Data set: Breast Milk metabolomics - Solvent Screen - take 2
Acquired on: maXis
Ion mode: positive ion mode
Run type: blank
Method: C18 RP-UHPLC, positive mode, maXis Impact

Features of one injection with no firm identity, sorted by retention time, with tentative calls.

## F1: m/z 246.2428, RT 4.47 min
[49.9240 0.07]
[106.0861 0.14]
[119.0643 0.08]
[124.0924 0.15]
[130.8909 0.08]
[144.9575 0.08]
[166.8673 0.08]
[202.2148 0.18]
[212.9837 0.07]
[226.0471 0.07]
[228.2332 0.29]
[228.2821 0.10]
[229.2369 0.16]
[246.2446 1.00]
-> Precursor loses H2O to 228.2332. Best ion formula, uncertain: C14H32NO2+.

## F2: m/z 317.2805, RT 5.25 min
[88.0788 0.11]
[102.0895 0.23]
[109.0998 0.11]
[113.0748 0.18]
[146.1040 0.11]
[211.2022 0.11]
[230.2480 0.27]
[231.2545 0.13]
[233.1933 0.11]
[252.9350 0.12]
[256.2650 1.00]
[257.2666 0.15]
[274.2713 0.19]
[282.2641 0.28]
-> Tentative formulas, best first: C17H37N2O3+ (49% of fragment height).

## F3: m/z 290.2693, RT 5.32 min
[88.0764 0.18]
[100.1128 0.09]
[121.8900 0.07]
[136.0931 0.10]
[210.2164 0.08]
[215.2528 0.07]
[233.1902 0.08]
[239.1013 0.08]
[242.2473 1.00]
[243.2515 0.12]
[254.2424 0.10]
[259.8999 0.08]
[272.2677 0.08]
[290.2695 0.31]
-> Best ion formula, uncertain: C16H36NO3+. Confidence 0.87.

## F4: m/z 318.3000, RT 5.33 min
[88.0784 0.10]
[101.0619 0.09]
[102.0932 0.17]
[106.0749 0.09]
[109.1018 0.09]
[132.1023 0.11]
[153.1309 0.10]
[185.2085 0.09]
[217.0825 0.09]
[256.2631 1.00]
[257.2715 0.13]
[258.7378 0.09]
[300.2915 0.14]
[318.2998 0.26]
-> Precursor loses H2O to 300.2915. Best ion formula, uncertain: C18H40NO3+. Confidence 0.87.

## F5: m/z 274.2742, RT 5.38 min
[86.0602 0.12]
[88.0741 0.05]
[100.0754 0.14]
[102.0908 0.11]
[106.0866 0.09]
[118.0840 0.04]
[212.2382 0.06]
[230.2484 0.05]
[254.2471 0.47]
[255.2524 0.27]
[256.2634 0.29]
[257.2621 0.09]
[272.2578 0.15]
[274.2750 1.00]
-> Precursor loses H2O to 256.2634. Ion formula C16H36NO2+; adduct and structure open.

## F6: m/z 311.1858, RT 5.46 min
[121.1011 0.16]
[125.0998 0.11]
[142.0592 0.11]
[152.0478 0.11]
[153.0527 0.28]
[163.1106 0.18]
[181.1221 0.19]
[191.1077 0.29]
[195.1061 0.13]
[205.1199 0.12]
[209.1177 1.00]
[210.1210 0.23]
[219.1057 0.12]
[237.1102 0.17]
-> Best ion formula, uncertain: C17H27O5+. Confidence 0.60.
Candidates for C17H26O5 [M+H]+, with the chance of each: 0.20 COCCCOc1cc(CC(C(=O)O)C(C)C)ccc1OC | 0.80 not listed

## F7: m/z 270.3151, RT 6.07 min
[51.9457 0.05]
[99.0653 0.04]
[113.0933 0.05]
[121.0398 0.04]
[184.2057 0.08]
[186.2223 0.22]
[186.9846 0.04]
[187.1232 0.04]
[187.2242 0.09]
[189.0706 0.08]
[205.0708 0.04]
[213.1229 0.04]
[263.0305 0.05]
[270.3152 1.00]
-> Best ion formula, uncertain: C18H40N+.

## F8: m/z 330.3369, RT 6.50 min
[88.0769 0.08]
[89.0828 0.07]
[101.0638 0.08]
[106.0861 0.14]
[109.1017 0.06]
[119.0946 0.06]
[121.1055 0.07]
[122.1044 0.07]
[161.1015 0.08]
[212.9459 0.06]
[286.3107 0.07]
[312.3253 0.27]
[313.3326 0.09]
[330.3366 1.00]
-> Precursor loses H2O to 312.3253. Best ion formula, uncertain: C20H44NO2+.

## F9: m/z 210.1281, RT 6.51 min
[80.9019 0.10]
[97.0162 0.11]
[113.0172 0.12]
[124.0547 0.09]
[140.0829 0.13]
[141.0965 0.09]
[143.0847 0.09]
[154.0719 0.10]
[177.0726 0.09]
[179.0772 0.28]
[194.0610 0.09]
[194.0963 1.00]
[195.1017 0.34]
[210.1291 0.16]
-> Best ion formula, uncertain: C15H16N+.

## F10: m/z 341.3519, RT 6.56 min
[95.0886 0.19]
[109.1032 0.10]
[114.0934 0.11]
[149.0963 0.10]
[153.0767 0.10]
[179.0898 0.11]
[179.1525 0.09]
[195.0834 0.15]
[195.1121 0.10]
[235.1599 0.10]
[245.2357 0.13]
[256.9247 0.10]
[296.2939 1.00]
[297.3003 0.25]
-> Precursor loses C2H7N to 296.2939. Best ion formula, uncertain: C21H45N2O+. The call may need more than this one scan. Confidence 0.58.
Candidates for C21H44N2O [M+H]+, with the chance of each: 0.24 N-[3-(dimethylamino)propyl]hexadecanamide, CCCCCCCCCCCCCCCC(=O)NCCCN(C)C | 0.03 N-[2-(dimethylamino)ethyl]heptadecanamide, CCCCCCCCCCCCCCCCC(=O)NCCN(C)C | 0.73 not listed

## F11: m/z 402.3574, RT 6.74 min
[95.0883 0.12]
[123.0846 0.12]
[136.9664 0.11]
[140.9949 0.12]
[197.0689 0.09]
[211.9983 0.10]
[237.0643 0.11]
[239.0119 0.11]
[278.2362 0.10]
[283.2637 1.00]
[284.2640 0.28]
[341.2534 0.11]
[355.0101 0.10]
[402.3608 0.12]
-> Best ion formula, uncertain: C23H48NO4+. Much of the strong signal is not assigned to this ion.

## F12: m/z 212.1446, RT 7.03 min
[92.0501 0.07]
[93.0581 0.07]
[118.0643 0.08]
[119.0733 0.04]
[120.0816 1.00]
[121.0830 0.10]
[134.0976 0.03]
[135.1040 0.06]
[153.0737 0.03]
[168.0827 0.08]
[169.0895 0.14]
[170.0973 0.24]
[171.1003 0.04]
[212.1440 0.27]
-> Precursor loses C3H6 to 170.0973. Tentatively N-phenyl-4-propan-2-ylaniline, CC(C)c1ccc(Nc2ccccc2)cc1 (C15H17N, [M+H]+). Likely class: Benzene and substituted derivatives. Confidence 0.66.
Candidates for C15H17N [M+H]+, with the chance of each: 0.66 N-phenyl-4-propan-2-ylaniline, CC(C)c1ccc(Nc2ccccc2)cc1 | 0.34 not listed

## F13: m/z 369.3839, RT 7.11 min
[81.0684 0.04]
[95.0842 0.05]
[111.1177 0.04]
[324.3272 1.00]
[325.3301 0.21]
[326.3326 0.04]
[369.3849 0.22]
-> Precursor loses C2H7N to 324.3272. Likely Stearamidopropyl dimethylamine, CCCCCCCCCCCCCCCCCC(=O)NCCCN(C)C or a close isomer (C23H48N2O, [M+H]+). Likely class: Fatty Acyls. Confidence 0.77.
Candidates for C23H48N2O [M+H]+, with the chance of each: 0.77 Stearamidopropyl dimethylamine, CCCCCCCCCCCCCCCCCC(=O)NCCCN(C)C | 0.23 not listed

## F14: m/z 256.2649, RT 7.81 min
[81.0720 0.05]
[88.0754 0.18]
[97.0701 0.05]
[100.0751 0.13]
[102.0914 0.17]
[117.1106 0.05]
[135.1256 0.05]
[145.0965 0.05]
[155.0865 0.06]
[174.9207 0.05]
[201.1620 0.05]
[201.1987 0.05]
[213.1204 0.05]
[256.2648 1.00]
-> Fragments with one fitting formula: 88.0754 C4H10NO+.

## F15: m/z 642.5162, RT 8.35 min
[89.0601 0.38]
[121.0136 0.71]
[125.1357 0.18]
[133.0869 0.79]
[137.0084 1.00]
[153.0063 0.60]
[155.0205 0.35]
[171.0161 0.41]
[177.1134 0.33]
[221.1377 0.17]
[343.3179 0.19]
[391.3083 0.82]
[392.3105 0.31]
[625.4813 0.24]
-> Best ion formula, uncertain: C33H72NO10+. The call may need more than this one scan. Confidence 0.64.

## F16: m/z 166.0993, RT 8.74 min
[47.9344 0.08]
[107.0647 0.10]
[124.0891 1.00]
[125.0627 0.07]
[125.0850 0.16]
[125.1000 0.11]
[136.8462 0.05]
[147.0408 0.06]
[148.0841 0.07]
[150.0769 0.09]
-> Precursor loses C2H2O to 124.0891. Best ion formula, uncertain: C8H12N3O+. This scan alone may not settle the call.

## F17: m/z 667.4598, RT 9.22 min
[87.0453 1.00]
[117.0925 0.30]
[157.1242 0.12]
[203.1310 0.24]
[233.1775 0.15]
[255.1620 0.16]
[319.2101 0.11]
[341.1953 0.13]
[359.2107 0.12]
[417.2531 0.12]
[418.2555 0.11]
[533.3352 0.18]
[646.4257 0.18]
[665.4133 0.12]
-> Fragments with one fitting formula: 117.0925 C6H13O2+, 87.0453 C4H7O2+.

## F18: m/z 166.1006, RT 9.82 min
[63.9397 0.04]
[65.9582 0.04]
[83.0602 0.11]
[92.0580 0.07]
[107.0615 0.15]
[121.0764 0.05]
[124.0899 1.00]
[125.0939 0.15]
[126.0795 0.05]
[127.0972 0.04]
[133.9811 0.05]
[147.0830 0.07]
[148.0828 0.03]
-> Precursor loses C2H2O to 124.0899. Ion C8H12N3O+, likely [M+H]+ of C8H11N3O; structure open. Much of the strong signal is not assigned to this ion.

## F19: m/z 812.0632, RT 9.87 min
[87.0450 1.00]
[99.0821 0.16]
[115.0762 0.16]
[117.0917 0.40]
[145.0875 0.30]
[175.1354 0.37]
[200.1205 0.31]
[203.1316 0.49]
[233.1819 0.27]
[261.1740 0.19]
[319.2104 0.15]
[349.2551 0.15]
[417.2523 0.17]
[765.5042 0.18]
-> Fragments with one fitting formula: 99.0821 C6H11O+, 87.0450 C4H7O2+.

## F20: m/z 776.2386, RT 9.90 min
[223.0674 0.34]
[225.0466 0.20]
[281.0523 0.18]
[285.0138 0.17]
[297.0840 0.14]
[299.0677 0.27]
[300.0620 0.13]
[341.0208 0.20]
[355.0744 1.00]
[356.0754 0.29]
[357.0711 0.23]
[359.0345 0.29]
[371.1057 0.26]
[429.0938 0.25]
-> Likely siloxane background ion. Confidence 0.95.

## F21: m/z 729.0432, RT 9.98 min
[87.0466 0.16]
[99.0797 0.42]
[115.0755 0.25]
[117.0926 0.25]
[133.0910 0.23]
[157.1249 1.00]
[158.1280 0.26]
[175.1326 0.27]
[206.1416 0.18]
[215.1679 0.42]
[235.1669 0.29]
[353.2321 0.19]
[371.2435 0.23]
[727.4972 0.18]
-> Fragments with one fitting formula: 117.0926 C6H13O2+.

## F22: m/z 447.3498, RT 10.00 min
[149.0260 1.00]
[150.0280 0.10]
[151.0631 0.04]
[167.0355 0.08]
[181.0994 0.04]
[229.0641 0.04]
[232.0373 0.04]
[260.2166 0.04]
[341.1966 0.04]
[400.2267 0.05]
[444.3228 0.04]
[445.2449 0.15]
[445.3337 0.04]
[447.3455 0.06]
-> Ion C28H47O4+, likely [M+H]+ of C28H46O4; structure open. Much of the strong signal is not assigned to this ion.

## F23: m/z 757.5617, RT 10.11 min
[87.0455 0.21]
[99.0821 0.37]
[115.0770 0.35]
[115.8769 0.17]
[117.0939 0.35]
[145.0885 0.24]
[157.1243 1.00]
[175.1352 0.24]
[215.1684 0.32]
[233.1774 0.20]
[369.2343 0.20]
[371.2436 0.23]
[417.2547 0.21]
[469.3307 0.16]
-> Fragments with one fitting formula: 115.0770 C6H11O2+, 99.0821 C6H11O+, 87.0455 C4H7O2+.

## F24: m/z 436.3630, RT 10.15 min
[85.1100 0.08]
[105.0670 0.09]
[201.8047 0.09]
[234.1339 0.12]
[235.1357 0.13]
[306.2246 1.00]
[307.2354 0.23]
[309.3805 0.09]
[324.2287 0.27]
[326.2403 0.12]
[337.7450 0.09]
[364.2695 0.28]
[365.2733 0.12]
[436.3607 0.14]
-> Tentative formulas, best first: C23H50NO6+ (64% of fragment height).

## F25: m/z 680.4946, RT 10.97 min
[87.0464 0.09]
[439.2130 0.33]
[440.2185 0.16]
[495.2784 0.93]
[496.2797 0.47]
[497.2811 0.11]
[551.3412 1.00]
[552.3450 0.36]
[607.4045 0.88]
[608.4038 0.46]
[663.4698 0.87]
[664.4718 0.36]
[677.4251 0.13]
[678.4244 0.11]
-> Precursor loses NH3 to 663.4698. Tentative formulas, best first: C35H70NO11+ (87% of fragment height).

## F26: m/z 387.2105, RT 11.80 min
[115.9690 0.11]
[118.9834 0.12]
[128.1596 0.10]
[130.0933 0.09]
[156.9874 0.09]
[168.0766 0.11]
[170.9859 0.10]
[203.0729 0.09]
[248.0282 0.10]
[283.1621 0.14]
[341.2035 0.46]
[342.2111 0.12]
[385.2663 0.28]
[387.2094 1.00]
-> Precursor loses CH2O2 to 341.2035.

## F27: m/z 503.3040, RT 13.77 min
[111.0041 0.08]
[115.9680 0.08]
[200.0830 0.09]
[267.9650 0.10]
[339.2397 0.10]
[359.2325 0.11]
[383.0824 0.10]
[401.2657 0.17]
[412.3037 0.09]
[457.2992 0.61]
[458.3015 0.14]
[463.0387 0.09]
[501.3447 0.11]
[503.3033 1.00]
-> Precursor loses CH2O2 to 457.2992.

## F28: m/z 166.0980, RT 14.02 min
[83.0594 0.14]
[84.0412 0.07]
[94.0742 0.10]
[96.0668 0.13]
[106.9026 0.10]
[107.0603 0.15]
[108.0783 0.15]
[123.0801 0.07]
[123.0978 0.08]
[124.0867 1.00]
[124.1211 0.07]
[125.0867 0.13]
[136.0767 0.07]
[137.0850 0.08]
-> Precursor loses C2H2O to 124.0867. Best ion formula, uncertain: C8H12N3O+. Confidence 0.60.
Candidates for C8H11N3O [M+H]+, with the chance of each: 0.05 CC(=O)Nc1nc(N)ccc1C (in silico) | 0.03 CC(=O)Nc1cc(C)cc(N)n1 (in silico) | 0.03 CC(=O)Nc1ccc(C)c(N)n1 (in silico) | 0.89 not listed

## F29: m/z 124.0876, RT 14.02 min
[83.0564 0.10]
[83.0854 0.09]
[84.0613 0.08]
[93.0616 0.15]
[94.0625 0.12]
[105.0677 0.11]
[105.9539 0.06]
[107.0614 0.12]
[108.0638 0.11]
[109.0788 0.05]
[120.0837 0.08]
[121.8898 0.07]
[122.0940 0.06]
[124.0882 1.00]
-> Precursor loses NH3 to 107.0614. Ion formula C6H10N3+; adduct and structure open. This scan alone may not settle the call.
